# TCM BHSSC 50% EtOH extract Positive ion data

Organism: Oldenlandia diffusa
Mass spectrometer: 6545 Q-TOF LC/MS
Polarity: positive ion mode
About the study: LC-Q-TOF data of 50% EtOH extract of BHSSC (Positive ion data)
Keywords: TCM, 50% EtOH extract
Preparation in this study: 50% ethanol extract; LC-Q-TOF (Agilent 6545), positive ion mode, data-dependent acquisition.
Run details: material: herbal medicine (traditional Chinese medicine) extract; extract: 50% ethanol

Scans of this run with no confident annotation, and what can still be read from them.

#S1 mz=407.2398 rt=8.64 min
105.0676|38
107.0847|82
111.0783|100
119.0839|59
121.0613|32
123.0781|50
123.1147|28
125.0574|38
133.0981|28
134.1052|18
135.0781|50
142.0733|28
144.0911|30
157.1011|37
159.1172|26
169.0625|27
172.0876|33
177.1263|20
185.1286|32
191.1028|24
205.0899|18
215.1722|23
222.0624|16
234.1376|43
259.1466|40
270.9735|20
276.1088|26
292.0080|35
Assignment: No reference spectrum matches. Formula: undetermined. Fragments with one fitting formula: 159.1172 C12H15+, 157.1011 C12H13+.

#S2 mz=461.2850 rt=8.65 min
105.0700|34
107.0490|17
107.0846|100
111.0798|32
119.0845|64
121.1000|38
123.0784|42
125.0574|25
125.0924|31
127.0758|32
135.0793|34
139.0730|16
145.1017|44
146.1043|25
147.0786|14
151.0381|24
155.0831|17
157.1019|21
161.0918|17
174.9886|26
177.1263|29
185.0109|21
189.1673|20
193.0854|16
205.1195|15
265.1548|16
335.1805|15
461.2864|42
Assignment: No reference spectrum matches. Formula: undetermined. Fragments with one fitting formula: 145.1017 C11H13+, 127.0758 C7H11O2+, 105.0700 C8H9+.

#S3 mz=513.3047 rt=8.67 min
101.0582|19 [C5H9O2+]
105.0677|21
107.0849|100 [C8H11+]
109.1021|40 [C8H13+]
110.9747|24
116.0700|22
117.0683|26 [C9H9+]
119.0842|91 [C9H11+]
120.0895|18
121.0995|26
123.0400|26
123.0795|44 [C8H11O+]
125.0956|18 [C8H13O+]
131.0856|47 [C10H11+]
133.0630|31 [C9H9O+]
133.1007|42
135.0821|17
135.1152|21 [C10H15+]
143.0846|42 [C11H11+]
145.1000|25 [C11H13+]
147.1162|26 [C11H15+]
157.1001|31 [C12H13+]
159.1166|74 [C12H15+]
163.1104|27 [C11H15O+]
171.1152|27 [C13H15+]
259.2046|28 [C18H27O+]
273.1695|19 [C14H25O5+]
333.1886|17 [C16H29O7+]
Assignment: Tentative composition C27H45O9+. Confidence 0.87.

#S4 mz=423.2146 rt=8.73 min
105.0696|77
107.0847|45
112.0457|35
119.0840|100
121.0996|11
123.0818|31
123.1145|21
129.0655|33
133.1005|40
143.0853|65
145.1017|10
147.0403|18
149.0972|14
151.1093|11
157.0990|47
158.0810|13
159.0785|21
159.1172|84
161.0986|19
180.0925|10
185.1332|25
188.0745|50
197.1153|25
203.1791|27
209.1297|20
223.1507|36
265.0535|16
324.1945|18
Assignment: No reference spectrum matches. Formula: undetermined. Fragments with one fitting formula: 159.1172 C12H15+, 145.1017 C11H13+, 143.0853 C11H11+, 105.0696 C8H9+.

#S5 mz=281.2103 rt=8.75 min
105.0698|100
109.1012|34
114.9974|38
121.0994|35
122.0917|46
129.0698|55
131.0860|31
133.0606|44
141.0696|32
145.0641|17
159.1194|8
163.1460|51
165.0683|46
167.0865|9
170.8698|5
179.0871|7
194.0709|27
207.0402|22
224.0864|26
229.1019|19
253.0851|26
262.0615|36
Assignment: Tentative composition C17H29O3+. Some main peaks are unassigned, so the spectrum may be mixed.

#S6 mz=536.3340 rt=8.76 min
104.1061|50 [C5H14NO+]
107.0848|8 [C8H11+]
109.0634|3
109.1033|3
111.0781|2
123.1165|3
124.9994|20 [C2H6O4P+]
127.0757|6 [C7H11O2+]
133.1005|2
151.1093|3
166.0601|7
171.1176|2
184.0729|100 [C5H15NO4P+]
185.0024|3
230.0038|2
231.0541|2
250.1349|3
Assignment: Probably PC 18:1, C26H50NO8P, as [M+H]+. Confidence 0.84.

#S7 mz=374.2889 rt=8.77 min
105.0689|75 [C8H9+]
107.0872|28
109.0617|31
109.1002|79 [C8H13+]
111.0442|34 [C6H7O2+]
119.0842|100 [C9H11+]
121.0616|20
121.0994|19
123.1164|16 [C9H15+]
125.0961|16 [C8H13O+]
130.0746|11
135.1205|13
143.0806|14
147.1157|41 [C11H15+]
149.0973|12
156.0308|27
159.0779|12
160.0492|12
165.0722|21
167.0681|13
171.1140|19
173.0817|11 [C8H13O4+]
175.1104|16 [C12H15O+]
177.1263|19 [C12H17O+]
181.0634|16
185.1285|13
240.0618|15
271.0990|15
Assignment: Tentative composition C20H40NO5+. Confidence 0.66.

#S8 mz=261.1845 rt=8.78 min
103.0523|50
105.0695|38 [C8H9+]
109.0651|71 [C7H9O+]
111.0817|5
117.0703|17 [C9H9+]
119.0849|35 [C9H11+]
127.0524|18 [C10H7+]
131.0860|11 [C10H11+]
142.0773|100
143.0847|47 [C11H11+]
145.0989|48
155.0831|17
156.0835|25
159.0800|57 [C11H11O+]
188.1223|49
191.0694|56
203.0813|32
218.0775|51
Assignment: Tentative composition C17H25O2+. Confidence 0.66.
Possible structures for C17H24O2 [M+H]+ (probability): CCCC=C(C)C1=CCC2CC=CC(OC(C)=O)C12: 37% | other: 63%
